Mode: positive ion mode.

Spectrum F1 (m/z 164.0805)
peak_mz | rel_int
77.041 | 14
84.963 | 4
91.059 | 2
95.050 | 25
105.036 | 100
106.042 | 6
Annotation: Ion formula probably C10H11O2+. The selected precursor is its M+1 isotope peak. tR 4.4 min.

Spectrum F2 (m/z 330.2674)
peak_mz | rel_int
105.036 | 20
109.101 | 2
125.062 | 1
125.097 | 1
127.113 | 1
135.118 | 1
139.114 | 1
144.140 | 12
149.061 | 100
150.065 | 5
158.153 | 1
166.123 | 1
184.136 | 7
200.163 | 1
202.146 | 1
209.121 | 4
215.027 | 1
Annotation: Ion formula probably C18H36NO4+. tR 4.4 min.
Peaks:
  105.036 C7H5O+
  144.140 C8H18NO+
  149.061 C9H9O2+
  184.136 C10H18NO2+

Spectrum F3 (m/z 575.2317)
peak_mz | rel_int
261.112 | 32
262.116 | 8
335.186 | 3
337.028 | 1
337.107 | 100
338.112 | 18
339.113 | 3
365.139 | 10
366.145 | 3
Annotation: Ion formula probably C31H36NaO9+. tR 4.5 min.

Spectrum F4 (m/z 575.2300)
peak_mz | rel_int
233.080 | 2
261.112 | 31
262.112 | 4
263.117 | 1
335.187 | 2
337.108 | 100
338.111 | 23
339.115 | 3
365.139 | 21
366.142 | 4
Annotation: Ion formula probably C31H36NaO9+. tR 4.5 min.

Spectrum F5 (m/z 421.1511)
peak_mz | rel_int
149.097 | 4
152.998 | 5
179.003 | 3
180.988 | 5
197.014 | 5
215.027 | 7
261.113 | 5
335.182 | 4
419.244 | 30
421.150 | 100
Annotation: Ion formula probably C19H26NaO9+. This scan alone may not settle the call. tR 4.5 min.

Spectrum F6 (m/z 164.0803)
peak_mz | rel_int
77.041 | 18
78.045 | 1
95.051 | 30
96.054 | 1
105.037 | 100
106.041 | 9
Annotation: Ion formula probably C10H11O2+. The selected precursor is its M+1 isotope peak. tR 4.5 min.

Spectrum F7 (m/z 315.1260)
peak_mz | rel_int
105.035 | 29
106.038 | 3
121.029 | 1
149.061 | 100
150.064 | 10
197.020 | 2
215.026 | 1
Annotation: [M+H]+ of C18H18O5; probably Diethylene glycol dibenzoate, O=C(OCCOCCOC(=O)c1ccccc1)c1ccccc1 or a near isomer. tR 4.5 min.
Peaks:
  105.035 C7H5O+
  149.061 C9H9O2+
Chance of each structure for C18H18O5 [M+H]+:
  Diethylene glycol dibenzoate, O=C(OCCOCCOC(=O)c1ccccc1)c1ccccc1: 0.48
  none of these: 0.52

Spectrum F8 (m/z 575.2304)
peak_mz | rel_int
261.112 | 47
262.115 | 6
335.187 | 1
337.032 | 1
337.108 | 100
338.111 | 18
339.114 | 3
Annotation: Ion formula probably C31H36NaO9+. tR 4.6 min.

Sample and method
Source: Homo sapiens
Acquired on: maXis
Preparation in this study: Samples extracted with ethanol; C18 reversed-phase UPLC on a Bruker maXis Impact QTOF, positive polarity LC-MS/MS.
Method: C18 RP-UPLC maXis Impact positive mode
Clinical group: healthy late preterm infant
Material: skin swab
